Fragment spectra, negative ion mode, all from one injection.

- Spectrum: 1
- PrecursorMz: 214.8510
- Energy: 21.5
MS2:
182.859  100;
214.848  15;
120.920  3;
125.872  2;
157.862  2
Likely inorganic or metal-containing ion. The spectrum may be mixed. Observed at 2175 s.

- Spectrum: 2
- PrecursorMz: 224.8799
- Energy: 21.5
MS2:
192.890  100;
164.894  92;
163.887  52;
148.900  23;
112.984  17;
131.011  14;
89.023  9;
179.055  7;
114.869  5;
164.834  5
Likely inorganic or metal-containing ion. Observed at 2171 s.

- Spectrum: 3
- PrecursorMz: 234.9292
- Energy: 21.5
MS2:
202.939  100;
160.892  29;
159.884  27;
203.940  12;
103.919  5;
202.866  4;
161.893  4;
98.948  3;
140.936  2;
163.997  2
Likely inorganic or metal-containing ion. Observed at 2172 s.

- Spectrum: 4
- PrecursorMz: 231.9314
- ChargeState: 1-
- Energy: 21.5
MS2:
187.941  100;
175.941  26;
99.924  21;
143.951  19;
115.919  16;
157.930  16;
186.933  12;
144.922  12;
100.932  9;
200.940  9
Likely inorganic or metal-containing ion. Observed at 2180 s.

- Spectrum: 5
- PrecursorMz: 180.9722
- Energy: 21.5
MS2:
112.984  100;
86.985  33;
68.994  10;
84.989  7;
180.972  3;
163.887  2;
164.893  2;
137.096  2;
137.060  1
Likely inorganic or metal-containing ion. Observed at 2182 s.

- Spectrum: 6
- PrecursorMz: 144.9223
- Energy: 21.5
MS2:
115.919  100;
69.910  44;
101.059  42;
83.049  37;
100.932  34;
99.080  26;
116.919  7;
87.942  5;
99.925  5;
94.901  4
Likely inorganic or metal-containing ion. Observed at 2180 s.

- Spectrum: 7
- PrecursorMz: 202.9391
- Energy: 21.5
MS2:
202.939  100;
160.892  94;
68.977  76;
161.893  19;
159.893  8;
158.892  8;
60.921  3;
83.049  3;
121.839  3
Likely inorganic or metal-containing ion. Observed at 2182 s.

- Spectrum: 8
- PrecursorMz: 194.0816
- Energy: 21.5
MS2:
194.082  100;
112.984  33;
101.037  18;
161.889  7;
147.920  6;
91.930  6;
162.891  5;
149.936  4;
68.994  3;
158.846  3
Likely inorganic or metal-containing ion. A better scan would help confirm this. Observed at 2169 s.

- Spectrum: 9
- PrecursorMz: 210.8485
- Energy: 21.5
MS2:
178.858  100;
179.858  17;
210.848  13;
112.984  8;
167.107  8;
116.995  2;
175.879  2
Likely inorganic or metal-containing ion. Observed at 2176 s.

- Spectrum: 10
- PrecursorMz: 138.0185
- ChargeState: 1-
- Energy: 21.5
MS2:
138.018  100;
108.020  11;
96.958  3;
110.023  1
Likely inorganic or metal-containing ion. A better scan would help confirm this. Observed at 2172 s.

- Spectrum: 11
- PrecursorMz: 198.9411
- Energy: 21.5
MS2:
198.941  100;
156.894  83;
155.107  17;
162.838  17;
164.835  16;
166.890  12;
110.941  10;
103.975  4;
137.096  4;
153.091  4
Likely inorganic or metal-containing ion. The spectrum may be mixed. Observed at 2179 s.

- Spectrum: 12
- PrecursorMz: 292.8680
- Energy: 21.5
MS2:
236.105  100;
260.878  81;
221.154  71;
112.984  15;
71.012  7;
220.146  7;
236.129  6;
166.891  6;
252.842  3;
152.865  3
Likely inorganic or metal-containing ion. A better scan would help confirm this. The spectrum may be mixed. Observed at 2175 s.

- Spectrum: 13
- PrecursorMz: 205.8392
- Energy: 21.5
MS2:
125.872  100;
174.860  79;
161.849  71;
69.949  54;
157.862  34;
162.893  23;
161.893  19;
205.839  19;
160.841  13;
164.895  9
Likely inorganic or metal-containing ion. Observed at 2182 s.

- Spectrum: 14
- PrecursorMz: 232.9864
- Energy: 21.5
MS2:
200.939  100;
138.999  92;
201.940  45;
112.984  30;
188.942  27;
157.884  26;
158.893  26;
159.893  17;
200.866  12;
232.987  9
Likely inorganic or metal-containing ion. The spectrum may be mixed. Observed at 2181 s.

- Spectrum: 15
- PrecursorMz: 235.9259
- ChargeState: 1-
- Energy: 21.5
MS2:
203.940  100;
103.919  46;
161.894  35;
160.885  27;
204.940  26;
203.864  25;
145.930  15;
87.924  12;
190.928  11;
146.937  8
Likely inorganic or metal-containing ion. Observed at 2179 s.

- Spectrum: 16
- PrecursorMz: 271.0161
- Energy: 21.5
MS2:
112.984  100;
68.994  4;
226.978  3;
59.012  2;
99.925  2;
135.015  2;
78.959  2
Likely inorganic or metal-containing ion. A better scan would help confirm this. Observed at 2169 s.

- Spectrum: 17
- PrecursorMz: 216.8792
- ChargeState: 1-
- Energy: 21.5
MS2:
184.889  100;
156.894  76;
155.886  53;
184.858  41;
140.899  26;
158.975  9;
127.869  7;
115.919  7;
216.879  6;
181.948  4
Likely inorganic or metal-containing ion. Observed at 2179 s.

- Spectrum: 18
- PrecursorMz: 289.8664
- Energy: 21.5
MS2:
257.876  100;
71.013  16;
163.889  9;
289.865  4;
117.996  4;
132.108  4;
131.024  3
Likely inorganic or metal-containing ion. Observed at 2176 s.

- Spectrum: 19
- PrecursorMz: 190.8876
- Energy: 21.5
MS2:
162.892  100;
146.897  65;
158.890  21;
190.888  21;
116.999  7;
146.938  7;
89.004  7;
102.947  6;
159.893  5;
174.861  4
Likely inorganic or metal-containing ion. Observed at 2178 s.

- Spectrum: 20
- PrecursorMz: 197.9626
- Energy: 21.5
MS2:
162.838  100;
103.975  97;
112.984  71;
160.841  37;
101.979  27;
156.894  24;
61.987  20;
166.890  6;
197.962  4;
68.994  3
Likely inorganic or metal-containing ion. The spectrum may be mixed. Observed at 2180 s.

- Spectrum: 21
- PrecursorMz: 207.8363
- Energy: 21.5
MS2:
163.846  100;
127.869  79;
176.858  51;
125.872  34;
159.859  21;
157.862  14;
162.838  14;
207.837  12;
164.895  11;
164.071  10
Likely inorganic or metal-containing ion. The spectrum may be mixed. Observed at 2172 s.

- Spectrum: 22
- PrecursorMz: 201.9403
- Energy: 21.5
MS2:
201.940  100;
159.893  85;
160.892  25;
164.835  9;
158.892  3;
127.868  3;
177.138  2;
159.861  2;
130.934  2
Likely inorganic or metal-containing ion. Observed at 2171 s.

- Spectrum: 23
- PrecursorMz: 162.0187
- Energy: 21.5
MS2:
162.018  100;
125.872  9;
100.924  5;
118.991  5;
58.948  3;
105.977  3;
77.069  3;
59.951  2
Likely inorganic or metal-containing ion. A better scan would help confirm this. The spectrum may be mixed. Observed at 2173 s.

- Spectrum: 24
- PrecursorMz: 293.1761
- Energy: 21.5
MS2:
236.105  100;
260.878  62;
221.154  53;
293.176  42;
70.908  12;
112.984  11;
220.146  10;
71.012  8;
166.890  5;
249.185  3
C17H25O4-; most likely C17H26O4 as [M-H]-. No structure assigned. A better scan would help confirm this. Observed at 2174 s.
Peaks:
- 221.154: C14H21O2-
- 236.105: C13H16O4-•
- 293.176: C17H25O4- (precursor)

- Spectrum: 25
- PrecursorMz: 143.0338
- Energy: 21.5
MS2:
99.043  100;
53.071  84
Likely inorganic or metal-containing ion. A better scan would help confirm this. The spectrum may be mixed. Observed at 2170 s.

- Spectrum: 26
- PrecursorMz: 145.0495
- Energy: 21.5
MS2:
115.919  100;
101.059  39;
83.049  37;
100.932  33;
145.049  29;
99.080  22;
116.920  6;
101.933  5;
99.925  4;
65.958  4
Likely inorganic or metal-containing ion. A better scan would help confirm this. The spectrum may be mixed. Observed at 2177 s.

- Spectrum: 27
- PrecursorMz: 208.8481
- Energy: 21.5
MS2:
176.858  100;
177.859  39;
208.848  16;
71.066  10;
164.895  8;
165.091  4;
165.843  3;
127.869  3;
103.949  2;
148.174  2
Likely inorganic or metal-containing ion. Observed at 2179 s.

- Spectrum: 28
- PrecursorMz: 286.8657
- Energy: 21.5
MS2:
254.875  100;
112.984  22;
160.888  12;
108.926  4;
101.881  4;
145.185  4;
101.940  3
Likely inorganic or metal-containing ion. A better scan would help confirm this. Observed at 2173 s.

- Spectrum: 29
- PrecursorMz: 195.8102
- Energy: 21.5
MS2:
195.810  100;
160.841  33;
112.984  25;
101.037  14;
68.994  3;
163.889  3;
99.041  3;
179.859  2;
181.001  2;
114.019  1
Likely inorganic or metal-containing ion. Observed at 2173 s.

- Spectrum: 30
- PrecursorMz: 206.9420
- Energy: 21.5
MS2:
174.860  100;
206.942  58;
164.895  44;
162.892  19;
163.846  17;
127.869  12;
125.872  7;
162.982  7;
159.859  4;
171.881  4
Likely inorganic or metal-containing ion. The spectrum may be mixed. Observed at 2181 s.

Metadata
Species: Solanum lycopersicum
Mass spectrometer: Thermo Q Exactive Plus Orbitrap
Sample: treatment: hypoxia (48 h waterlogging); method: C30 reversed phase, negative mode; material: roots; strain: Moneymaker; extract: isopropanol/chloroform/methanol lipid extraction
Study: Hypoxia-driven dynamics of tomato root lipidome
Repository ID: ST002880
